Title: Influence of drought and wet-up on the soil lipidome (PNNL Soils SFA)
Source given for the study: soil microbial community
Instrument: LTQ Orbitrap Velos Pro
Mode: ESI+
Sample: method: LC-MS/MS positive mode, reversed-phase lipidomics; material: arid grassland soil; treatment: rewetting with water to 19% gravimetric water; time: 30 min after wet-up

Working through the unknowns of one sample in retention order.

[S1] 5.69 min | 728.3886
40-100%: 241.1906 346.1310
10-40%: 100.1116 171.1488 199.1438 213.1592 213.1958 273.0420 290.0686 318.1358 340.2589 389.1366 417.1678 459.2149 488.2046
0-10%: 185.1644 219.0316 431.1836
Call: Low-mass fragments fit 171.1488 C9H19N2O+, 100.1116 C6H14N+. No formula scored well. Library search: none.

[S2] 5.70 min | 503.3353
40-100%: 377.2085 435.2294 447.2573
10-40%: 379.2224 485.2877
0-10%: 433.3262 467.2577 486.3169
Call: The ion is C30H47O6+. A better scan would help confirm this. Some main peaks are unassigned, so the spectrum may be mixed.

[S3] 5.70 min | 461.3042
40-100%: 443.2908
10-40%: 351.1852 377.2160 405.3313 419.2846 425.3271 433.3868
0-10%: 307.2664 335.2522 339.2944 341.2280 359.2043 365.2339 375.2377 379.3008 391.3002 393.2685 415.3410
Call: Ion formula probably C31H41O3+. May be an in-source fragment. Estimated probability 0.87.
Peak formulas, by exact mass: 391.3002 C28H39O+ loss of C3H2O2; 443.2908 C31H39O2+ loss of H2O

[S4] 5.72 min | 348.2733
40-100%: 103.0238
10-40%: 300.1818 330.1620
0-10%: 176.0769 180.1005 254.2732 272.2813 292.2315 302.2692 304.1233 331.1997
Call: Ion formula probably C18H38NO5+. A better scan would help confirm this. Some main peaks are unassigned, so the spectrum may be mixed.

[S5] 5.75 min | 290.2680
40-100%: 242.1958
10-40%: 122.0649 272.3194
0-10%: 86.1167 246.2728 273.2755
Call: Ion formula probably C16H36NO3+. A better scan would help confirm this. Some main peaks are unassigned, so the spectrum may be mixed.

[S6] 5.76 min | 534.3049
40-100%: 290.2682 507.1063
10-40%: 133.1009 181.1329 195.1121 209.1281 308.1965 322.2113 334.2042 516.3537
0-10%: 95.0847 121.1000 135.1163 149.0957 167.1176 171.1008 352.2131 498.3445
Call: Low-mass fragments fit 167.1176 C9H15N2O+, 149.0957 C10H13O+, 135.1163 C10H15+, 133.1009 C10H13+, 121.1000 C9H13+, 95.0847 C7H11+. No formula scored well. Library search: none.

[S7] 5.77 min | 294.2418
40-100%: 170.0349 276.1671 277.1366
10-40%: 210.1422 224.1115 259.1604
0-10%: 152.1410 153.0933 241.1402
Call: Ion formula probably C18H32NO2+. A better scan would help confirm this. Some main peaks are unassigned, so the spectrum may be mixed.

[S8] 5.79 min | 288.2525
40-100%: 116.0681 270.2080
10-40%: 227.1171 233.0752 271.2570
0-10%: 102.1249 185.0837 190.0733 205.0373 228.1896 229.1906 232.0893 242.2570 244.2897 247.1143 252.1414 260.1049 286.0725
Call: Ion formula probably C16H34NO3+. Some main peaks are unassigned, so the spectrum may be mixed.

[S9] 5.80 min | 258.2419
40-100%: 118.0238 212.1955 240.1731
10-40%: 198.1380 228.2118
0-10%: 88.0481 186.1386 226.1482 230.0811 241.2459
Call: The ion is C15H32NO2+. Some main peaks are unassigned, so the spectrum may be mixed.

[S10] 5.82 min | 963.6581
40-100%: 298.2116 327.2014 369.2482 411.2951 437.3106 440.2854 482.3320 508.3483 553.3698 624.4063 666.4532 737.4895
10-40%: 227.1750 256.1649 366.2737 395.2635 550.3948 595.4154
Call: Ion C48H87N10O10+, likely [2M+H]+ of C24H43N5O5; structure open. This ion alone may not settle the call. Estimated probability 0.77.
Peak formulas, by exact mass: 227.1750 C12H23N2O2+; 256.1649 C12H22N3O3+; 298.2116 C15H28N3O3+; 366.2737 C20H36N3O3+

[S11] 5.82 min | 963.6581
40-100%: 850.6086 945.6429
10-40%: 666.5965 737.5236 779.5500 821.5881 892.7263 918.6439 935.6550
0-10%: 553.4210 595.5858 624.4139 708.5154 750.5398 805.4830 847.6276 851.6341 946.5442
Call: Ion C48H87N10O10+, likely [2M+H]+ of C24H43N5O5; structure open. This ion alone may not settle the call. Estimated probability 0.78.
Peak formulas, by exact mass: 805.4830 C39H65N8O10+; 945.6429 C48H85N10O9+ loss of H2O

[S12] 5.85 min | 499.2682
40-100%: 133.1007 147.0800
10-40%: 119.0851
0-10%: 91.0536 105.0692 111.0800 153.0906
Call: Ion formula probably C29H39O7+. Estimated probability 0.63.
Peak formulas, by exact mass: 91.0536 C7H7+; 119.0851 C9H11+; 133.1007 C10H13+; 147.0800 C10H11O+

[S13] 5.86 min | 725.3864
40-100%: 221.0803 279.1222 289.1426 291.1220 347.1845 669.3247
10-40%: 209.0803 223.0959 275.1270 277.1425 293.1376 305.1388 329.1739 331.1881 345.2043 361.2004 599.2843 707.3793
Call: Mass differences fit C4H8 to 669.3247. Formula candidates: C41H57O11+ 0.81. The first would be C41H56O11 as [M+H]+. If C41H57O11+: main product ions: 707.3793 C41H55O10+, 669.3247 C37H49O11+, 599.2843 C33H43O10+, 361.2004 C21H29O5+, 347.1845 C20H27O5+, 345.2043 C21H29O4+, 331.1881 C20H27O4+, 329.1739 C20H25O4+, 305.1388 C17H21O5+, 293.1376 C16H21O5+, 291.1220 C16H19O5+, 289.1426 C17H21O4+, 279.1222 C15H19O5+, 277.1425 C16H21O4+, 275.1270 C16H19O4+, 223.0959 C12H15O4+, 221.0803 C12H13O4+, 209.0803 C11H13O4+. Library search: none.

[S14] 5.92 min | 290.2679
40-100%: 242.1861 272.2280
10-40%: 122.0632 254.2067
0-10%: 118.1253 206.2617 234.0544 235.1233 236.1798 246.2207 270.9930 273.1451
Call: Ion formula probably C16H36NO3+. A better scan would help confirm this. Some main peaks are unassigned, so the spectrum may be mixed.

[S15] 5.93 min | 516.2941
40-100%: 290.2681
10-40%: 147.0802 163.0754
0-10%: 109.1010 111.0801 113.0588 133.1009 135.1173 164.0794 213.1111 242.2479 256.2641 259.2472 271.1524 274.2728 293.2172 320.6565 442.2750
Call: Low-mass fragments fit 133.1009 C10H13+, 109.1010 C8H13+. No formula scored well. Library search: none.

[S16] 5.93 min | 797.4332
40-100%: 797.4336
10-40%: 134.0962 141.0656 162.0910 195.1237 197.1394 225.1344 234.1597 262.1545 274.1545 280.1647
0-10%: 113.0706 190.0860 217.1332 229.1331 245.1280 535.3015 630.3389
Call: Low-mass fragments fit 141.0656 C6H9N2O2+, 134.0962 C9H12N+, 113.0706 C5H9N2O+. No formula scored well. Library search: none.

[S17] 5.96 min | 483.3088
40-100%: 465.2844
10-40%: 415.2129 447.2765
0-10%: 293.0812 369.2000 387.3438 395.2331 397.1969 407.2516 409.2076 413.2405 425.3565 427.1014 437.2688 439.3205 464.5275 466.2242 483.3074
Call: The ion is C30H43O5+. A better scan would help confirm this. Some main peaks are unassigned, so the spectrum may be mixed.

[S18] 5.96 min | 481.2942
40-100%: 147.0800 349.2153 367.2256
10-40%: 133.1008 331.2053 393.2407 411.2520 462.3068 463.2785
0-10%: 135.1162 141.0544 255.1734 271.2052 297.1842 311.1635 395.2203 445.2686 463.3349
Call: Low-mass fragments fit 141.0544 C7H9O3+, 135.1162 C10H15+, 133.1008 C10H13+. Formula candidates: C30H41O5+ 0.34. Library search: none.

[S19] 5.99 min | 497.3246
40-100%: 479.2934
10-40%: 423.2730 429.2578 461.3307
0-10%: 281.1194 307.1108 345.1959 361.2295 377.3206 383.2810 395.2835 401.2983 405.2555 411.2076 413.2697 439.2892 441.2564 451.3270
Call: The ion is C31H45O5+. A better scan would help confirm this. Some main peaks are unassigned, so the spectrum may be mixed.

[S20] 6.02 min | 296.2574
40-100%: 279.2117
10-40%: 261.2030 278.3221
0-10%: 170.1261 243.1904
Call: The ion is C18H34NO2+. A better scan would help confirm this. Some main peaks are unassigned, so the spectrum may be mixed.

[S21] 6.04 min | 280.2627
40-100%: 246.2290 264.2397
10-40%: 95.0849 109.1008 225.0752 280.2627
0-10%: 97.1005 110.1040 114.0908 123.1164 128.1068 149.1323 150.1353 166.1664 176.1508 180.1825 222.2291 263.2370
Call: The ion is C18H34NO+. A better scan would help confirm this. Some main peaks are unassigned, so the spectrum may be mixed.

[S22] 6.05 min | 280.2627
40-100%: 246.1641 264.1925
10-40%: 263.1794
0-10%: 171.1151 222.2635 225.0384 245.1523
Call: The ion is C18H34NO+. A better scan would help confirm this. Some main peaks are unassigned, so the spectrum may be mixed.

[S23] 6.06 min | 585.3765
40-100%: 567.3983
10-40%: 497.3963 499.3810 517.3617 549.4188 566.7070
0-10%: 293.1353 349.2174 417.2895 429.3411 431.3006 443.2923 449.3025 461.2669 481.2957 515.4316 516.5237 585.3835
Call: The ion is C35H53O7+. A better scan would help confirm this. Some main peaks are unassigned, so the spectrum may be mixed.

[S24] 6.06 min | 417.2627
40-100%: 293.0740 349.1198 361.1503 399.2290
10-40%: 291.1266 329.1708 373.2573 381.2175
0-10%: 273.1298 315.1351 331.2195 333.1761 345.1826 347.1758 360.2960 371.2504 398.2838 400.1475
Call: The ion is C25H37O5+. A better scan would help confirm this. Some main peaks are unassigned, so the spectrum may be mixed.

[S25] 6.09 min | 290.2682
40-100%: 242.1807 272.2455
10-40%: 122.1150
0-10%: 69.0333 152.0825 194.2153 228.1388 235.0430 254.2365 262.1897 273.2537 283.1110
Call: Ion formula probably C16H36NO3+. A better scan would help confirm this. Some main peaks are unassigned, so the spectrum may be mixed.
